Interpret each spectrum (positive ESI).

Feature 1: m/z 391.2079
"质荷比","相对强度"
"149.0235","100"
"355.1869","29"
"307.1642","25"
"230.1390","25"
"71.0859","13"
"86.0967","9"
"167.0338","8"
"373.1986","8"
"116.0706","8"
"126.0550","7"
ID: Best ion formula, uncertain: C17H31N2O8+. The call may need more than this one scan. RT 1.1 min.
Peaks: m/z 71.0859 C5H11+; m/z 86.0967 C5H12N+; m/z 116.0706 C5H10NO2+; m/z 126.0550 C6H8NO2+; m/z 149.0235 C8H5O3+; m/z 167.0338 C8H7O4+; m/z 230.1390 C11H20NO4+; m/z 307.1642 C16H23N2O4+ (loss of CH8O4); m/z 355.1869 C17H27N2O6+ (loss of 2 H2O); m/z 373.1986 C17H29N2O7+ (loss of H2O)

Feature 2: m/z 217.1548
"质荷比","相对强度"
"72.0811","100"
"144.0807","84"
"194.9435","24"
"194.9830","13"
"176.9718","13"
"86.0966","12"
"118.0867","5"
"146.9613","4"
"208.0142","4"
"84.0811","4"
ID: Likely formula C10H20N2O3 ([M+H]+, ion C10H21N2O3+). Some main peaks are unassigned, so the spectrum may be mixed. RT 1.4 min.

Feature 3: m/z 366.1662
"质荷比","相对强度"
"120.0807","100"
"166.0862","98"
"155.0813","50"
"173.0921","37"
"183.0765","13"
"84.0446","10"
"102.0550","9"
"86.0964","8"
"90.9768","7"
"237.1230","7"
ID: Likely Glu-Ala-Phe, CC(NC(=O)C(N)CCC(=O)O)C(=O)NC(Cc1ccccc1)C(=O)O or a close isomer (C17H23N3O6, [M+H]+). Class: Polypeptides. RT 1.4 min.
Chance of each structure for C17H23N3O6 [M+H]+: Glu-Ala-Phe, CC(NC(=O)C(N)CCC(=O)O)C(=O)NC(Cc1ccccc1)C(=O)O, p=0.70; something else, p=0.30
Peaks: m/z 84.0446 C4H6NO+; m/z 86.0964 C5H12N+; m/z 102.0550 C4H8NO2+; m/z 120.0807 C8H10N+; m/z 155.0813 C7H11N2O2+; m/z 166.0862 C9H12NO2+; m/z 173.0921 C7H13N2O3+; m/z 183.0765 C8H11N2O3+; m/z 237.1230 C12H17N2O3+

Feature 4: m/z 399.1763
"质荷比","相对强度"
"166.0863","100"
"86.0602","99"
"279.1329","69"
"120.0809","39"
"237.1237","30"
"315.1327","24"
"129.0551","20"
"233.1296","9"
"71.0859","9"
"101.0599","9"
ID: Likely formula C18H26N2O8 ([M+H]+, ion C18H27N2O8+). This scan alone may not settle the call. RT 1.5 min.
Peaks: m/z 71.0859 C5H11+; m/z 86.0602 C4H8NO+; m/z 101.0599 C5H9O2+; m/z 120.0809 C8H10N+; m/z 129.0551 C6H9O3+; m/z 166.0863 C9H12NO2+; m/z 233.1296 C13H17N2O2+; m/z 237.1237 C12H17N2O3+; m/z 279.1329 C14H19N2O4+; m/z 315.1327 C17H19N2O4+ (loss of CH8O4)

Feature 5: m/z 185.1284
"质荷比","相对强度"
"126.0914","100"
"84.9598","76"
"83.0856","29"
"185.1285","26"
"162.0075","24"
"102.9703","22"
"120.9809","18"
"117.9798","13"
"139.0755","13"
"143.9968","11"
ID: Best ion formula, uncertain: C9H17N2O2+. The call may need more than this one scan. RT 1.5 min.

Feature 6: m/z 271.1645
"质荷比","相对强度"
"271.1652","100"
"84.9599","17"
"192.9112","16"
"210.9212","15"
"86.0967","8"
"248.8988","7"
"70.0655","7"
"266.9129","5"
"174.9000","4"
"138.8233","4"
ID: Fragments with one fitting formula: 86.0967 C5H12N+, 70.0655 C4H8N+. RT 1.6 min.

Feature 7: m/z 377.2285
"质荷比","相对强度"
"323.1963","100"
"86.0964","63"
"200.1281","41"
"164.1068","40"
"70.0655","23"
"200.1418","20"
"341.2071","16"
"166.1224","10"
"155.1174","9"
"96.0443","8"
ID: Likely formula C17H32N2O7 ([M+H]+, ion C17H33N2O7+). RT 1.8 min.
Peaks: m/z 70.0655 C4H8N+; m/z 86.0964 C5H12N+; m/z 96.0443 C5H6NO+; m/z 155.1174 C8H15N2O+; m/z 164.1068 C10H14NO+; m/z 166.1224 C10H16NO+; m/z 200.1281 C10H18NO3+; m/z 323.1963 C17H27N2O4+ (loss of 3 H2O); m/z 341.2071 C17H29N2O5+ (loss of 2 H2O)

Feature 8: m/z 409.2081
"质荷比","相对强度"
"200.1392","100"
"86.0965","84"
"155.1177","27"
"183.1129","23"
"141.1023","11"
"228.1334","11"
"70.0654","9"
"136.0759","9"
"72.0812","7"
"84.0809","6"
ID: Tentatively Asn-Ile-Tyr, CCC(C)C(NC(=O)C(N)CC(N)=O)C(=O)NC(Cc1ccc(O)cc1)C(=O)O or a related isomer (C19H28N4O6, [M+H]+). RT 1.9 min.
Chance of each structure for C19H28N4O6 [M+H]+: Asn-Ile-Tyr, CCC(C)C(NC(=O)C(N)CC(N)=O)C(=O)NC(Cc1ccc(O)cc1)C(=O)O, p=0.17; Asn-Leu-Tyr, CC(C)CC(NC(=O)C(N)CC(N)=O)C(=O)NC(Cc1ccc(O)cc1)C(=O)O, p=0.04; Ile-Asn-Tyr, CCC(C)C(N)C(=O)NC(CC(N)=O)C(=O)NC(Cc1ccc(O)cc1)C(=O)O, p=0.04; something else, p=0.75
Peaks: m/z 70.0654 C4H8N+; m/z 72.0812 C4H10N+; m/z 84.0809 C5H10N+; m/z 86.0965 C5H12N+; m/z 136.0759 C8H10NO+; m/z 141.1023 C7H13N2O+; m/z 155.1177 C8H15N2O+; m/z 183.1129 C9H15N2O2+; m/z 200.1392 C9H18N3O2+; m/z 228.1334 C10H18N3O3+

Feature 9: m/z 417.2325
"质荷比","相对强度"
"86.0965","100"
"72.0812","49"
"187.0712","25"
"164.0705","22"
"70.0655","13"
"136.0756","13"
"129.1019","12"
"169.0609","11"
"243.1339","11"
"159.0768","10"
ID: Likely formula C18H32N4O7 ([M+H]+, ion C18H33N4O7+). This scan alone may not settle the call. RT 2.0 min.
Peaks: m/z 70.0655 C4H8N+; m/z 72.0812 C4H10N+; m/z 86.0965 C5H12N+; m/z 129.1019 C6H13N2O+; m/z 136.0756 C8H10NO+; m/z 159.0768 C6H11N2O3+; m/z 164.0705 C9H10NO2+; m/z 169.0609 C7H9N2O3+; m/z 187.0712 C7H11N2O4+; m/z 243.1339 C11H19N2O4+

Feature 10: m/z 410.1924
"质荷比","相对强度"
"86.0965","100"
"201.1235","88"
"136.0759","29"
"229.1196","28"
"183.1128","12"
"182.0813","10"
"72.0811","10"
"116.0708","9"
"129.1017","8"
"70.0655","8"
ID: Tentatively Asp-Ile-Tyr, CCC(C)C(NC(=O)C(N)CC(=O)O)C(=O)NC(Cc1ccc(O)cc1)C(=O)O or a related isomer (C19H27N3O7, [M+H]+). RT 2.1 min.
Chance of each structure for C19H27N3O7 [M+H]+: Asp-Ile-Tyr, CCC(C)C(NC(=O)C(N)CC(=O)O)C(=O)NC(Cc1ccc(O)cc1)C(=O)O, p=0.32; Asp-Leu-Tyr, CC(C)CC(NC(=O)C(N)CC(=O)O)C(=O)NC(Cc1ccc(O)cc1)C(=O)O, p=0.08; something else, p=0.60
Peaks: m/z 70.0655 C4H8N+; m/z 72.0811 C4H10N+; m/z 86.0965 C5H12N+; m/z 116.0708 C5H10NO2+; m/z 129.1017 C6H13N2O+; m/z 136.0759 C8H10NO+; m/z 182.0813 C9H12NO3+; m/z 183.1128 C9H15N2O2+; m/z 201.1235 C9H17N2O3+

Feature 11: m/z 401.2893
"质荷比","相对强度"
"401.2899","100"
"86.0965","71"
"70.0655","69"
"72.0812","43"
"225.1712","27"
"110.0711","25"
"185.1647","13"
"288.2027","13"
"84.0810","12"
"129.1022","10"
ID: Fragments with one fitting formula: 129.1022 C6H13N2O+, 110.0711 C5H8N3+, 86.0965 C5H12N+, 84.0810 C5H10N+, 72.0812 C4H10N+, 70.0655 C4H8N+. RT 2.2 min.

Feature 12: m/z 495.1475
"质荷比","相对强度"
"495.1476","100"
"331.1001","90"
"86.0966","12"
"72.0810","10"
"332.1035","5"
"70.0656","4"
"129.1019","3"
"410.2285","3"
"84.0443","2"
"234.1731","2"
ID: Fragments with one fitting formula: 86.0966 C5H12N+, 72.0810 C4H10N+. RT 2.3 min.

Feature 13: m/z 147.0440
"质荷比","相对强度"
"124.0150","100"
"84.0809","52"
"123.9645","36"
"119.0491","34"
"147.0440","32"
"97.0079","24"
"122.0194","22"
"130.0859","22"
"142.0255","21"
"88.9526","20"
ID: Neutral losses: CO to 119.0491. Fragments with one fitting formula: 84.0809 C5H10N+. RT 2.3 min.

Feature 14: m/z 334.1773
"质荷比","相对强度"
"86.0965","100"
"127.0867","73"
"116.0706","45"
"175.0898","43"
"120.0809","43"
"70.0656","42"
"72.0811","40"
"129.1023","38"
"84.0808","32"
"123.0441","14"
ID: Best ion formula, uncertain: C14H28N3O4S+. RT 2.4 min.
Chance of each structure for C14H27N3O4S [M+H]+: Ala-Met-Ile, CCC(C)C(NC(=O)C(CCSC)NC(=O)C(C)N)C(=O)O, p=0.41; something else, p=0.59
Peaks: m/z 70.0656 C4H8N+; m/z 72.0811 C4H10N+; m/z 84.0808 C5H10N+; m/z 86.0965 C5H12N+; m/z 116.0706 C5H10NO2+; m/z 120.0809 C8H10N+; m/z 123.0441 C7H7O2+; m/z 127.0867 C6H11N2O+; m/z 129.1023 C6H13N2O+; m/z 175.0898 C7H15N2OS+

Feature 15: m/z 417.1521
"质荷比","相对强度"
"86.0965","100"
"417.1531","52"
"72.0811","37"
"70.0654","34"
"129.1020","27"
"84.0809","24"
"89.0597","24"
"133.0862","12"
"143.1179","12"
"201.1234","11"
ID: Fragments with one fitting formula: 143.1179 C7H15N2O+, 133.0862 C6H13O3+, 89.0597 C4H9O2+, 86.0965 C5H12N+, 84.0809 C5H10N+, 72.0811 C4H10N+, 70.0654 C4H8N+. Formula candidates: C18H21N6O6+ 0.11. RT 2.4 min.

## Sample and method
Species: Rattus norvegicus
MS platform: maXis
Preparation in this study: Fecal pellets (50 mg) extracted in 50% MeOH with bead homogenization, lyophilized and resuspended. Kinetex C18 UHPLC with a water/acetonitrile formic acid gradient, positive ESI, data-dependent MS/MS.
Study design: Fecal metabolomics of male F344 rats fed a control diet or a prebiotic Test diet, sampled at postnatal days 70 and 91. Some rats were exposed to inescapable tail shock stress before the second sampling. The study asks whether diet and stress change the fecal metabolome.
This injection: material: feces; method: C18 reverse-phase LC-MS/MS, positive polarity
Project: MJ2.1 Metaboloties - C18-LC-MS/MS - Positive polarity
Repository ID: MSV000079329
